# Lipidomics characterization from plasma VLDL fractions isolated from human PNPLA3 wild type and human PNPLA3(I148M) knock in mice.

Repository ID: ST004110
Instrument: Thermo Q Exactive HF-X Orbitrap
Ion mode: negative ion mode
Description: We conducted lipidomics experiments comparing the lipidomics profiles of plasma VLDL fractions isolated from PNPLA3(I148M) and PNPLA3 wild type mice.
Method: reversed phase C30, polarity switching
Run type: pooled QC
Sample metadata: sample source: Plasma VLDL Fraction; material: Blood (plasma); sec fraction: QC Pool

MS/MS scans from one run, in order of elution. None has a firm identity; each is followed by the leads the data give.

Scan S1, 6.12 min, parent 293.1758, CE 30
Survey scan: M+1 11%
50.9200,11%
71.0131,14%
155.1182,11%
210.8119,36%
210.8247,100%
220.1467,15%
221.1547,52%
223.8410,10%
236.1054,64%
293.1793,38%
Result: C17H25O4-; most likely C17H26O4 as [M-H]-. No structure assigned.

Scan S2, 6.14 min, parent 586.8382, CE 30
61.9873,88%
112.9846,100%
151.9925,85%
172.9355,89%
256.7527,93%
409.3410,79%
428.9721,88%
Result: Likely inorganic or metal-containing ion. (p = 0.65) The spectrum may be mixed.

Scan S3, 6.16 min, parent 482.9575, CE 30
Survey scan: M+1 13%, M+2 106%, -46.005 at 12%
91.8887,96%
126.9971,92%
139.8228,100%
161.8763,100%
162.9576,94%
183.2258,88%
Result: Likely inorganic or metal-containing ion. (p = 0.65)

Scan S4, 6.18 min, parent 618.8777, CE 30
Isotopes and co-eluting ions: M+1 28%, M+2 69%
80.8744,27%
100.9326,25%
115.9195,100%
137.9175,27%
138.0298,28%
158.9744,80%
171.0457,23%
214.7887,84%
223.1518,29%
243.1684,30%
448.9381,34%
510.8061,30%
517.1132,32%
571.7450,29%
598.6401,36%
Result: Likely inorganic or metal-containing ion. (p = 0.65)

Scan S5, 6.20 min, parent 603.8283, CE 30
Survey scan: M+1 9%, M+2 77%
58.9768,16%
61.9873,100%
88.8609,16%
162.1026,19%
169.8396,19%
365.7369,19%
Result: Likely inorganic or metal-containing ion. (p = 0.65)

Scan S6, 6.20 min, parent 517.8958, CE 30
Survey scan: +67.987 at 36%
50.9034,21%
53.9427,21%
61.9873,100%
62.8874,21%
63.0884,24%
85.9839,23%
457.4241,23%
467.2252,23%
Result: Likely inorganic or metal-containing ion. (p = 0.65)

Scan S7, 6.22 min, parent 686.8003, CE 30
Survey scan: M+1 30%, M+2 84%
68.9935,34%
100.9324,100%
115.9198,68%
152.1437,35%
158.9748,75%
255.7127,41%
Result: Likely inorganic or metal-containing ion. (p = 0.65)

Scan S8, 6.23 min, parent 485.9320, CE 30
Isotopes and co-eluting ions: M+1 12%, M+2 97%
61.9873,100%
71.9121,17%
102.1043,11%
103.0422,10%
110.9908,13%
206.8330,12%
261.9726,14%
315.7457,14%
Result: Likely inorganic or metal-containing ion. (p = 0.65)
